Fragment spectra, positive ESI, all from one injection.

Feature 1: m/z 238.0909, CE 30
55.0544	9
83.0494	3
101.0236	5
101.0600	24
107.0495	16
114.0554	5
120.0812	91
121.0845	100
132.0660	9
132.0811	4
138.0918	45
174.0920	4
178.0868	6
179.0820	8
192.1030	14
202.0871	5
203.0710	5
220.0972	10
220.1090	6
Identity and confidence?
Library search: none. No formula scored well. By mass alone: 138.0918 C8H12NO+, 132.0660 C5H10NO3+, 120.0812 C8H10N+, 107.0495 C7H7O+, 101.0600 C5H9O2+, 101.0236 C4H5O3+, 55.0544 C4H7+.

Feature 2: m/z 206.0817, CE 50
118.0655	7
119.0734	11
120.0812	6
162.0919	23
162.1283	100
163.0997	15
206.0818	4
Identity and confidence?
Tentative composition C11H12NO3+.

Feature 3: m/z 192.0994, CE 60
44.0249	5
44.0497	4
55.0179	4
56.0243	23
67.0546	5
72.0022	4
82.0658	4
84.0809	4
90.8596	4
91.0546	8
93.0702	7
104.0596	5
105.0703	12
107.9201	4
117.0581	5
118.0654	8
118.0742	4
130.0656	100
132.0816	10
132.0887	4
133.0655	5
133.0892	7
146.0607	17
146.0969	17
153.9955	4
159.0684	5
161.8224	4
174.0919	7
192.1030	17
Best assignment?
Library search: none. No formula scored well. By mass alone: 118.0654 C8H8N+, 93.0702 C7H9+.

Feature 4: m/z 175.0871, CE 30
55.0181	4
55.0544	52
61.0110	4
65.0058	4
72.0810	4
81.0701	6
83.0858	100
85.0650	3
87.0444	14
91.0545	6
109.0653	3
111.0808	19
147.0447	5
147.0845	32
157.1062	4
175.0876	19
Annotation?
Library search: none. No formula scored well. By mass alone: 111.0808 C7H11O+, 91.0545 C7H7+, 83.0858 C6H11+, 81.0701 C6H9+, 55.0544 C4H7+.

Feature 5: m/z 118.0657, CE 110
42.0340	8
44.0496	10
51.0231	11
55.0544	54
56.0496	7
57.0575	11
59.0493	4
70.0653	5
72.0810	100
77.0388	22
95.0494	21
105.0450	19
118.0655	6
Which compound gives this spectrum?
Tentative composition C8H8N+. The call may need more than this one scan. Much of the strong signal is not assigned to this ion.

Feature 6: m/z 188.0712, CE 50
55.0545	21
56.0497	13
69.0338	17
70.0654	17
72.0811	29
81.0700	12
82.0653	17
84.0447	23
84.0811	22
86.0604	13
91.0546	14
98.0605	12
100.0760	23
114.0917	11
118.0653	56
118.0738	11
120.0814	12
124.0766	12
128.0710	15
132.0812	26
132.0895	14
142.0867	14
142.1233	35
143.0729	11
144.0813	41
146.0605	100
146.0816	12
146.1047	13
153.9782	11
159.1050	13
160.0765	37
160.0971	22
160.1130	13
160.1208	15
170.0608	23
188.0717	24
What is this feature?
Ion formula C11H10NO2+; adduct and structure open.

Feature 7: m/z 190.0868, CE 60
55.0180	28	C3H3O+
130.0655	100	C9H8N+
144.0814	4
What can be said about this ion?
[M+H]+ of C11H11NO2; best candidate, uncertain: Indole-3-propionic acid, O=C(O)CCc1c[nH]c2ccccc12.
Chance of each structure for C11H11NO2 [M+H]+: 55% Indole-3-propionic acid, O=C(O)CCc1c[nH]c2ccccc12; 45% none of these

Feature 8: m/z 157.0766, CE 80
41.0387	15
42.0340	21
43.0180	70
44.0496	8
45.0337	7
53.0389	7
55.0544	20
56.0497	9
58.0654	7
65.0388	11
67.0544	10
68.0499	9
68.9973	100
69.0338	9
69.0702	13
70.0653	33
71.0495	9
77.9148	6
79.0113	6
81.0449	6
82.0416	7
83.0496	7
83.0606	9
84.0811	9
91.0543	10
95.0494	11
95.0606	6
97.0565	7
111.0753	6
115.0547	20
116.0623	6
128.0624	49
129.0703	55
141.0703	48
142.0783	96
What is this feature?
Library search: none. No formula scored well. By mass alone: 129.0703 C10H9+, 115.0547 C9H7+, 69.0702 C5H9+, 67.0544 C5H7+, 65.0388 C5H5+, 55.0544 C4H7+, 53.0389 C4H5+, 41.0387 C3H5+.

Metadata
Acquired on: Thermo Orbitrap Exploris 480
Extract: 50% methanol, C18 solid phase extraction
Clinical group: ME/CFS patient
Material: feces
Sample: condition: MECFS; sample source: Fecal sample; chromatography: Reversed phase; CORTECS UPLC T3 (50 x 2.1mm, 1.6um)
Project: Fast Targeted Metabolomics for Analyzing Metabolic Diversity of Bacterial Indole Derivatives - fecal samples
